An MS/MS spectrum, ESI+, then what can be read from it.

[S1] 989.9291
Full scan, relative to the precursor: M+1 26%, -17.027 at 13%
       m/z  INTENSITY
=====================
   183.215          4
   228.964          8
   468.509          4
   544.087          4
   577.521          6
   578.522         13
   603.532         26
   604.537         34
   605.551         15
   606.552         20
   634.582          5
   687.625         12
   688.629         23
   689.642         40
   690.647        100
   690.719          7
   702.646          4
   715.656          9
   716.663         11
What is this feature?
Ion formula C63H122NO6+; adduct and structure open. The selected precursor is its M+1 isotope peak. tR 13.9 min. Collision energy 23.

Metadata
Source: Homo sapiens
Acquired on: Thermo Orbitrap Exploris 240
This injection: treatment: HCMV infection (TB40/E-GFP); material: cultured fibroblast cells; strain: HFF-hTERT fibroblasts; time: 24 hours post infection; sample source: Primary human fibroblast cells (HFF)
Dataset: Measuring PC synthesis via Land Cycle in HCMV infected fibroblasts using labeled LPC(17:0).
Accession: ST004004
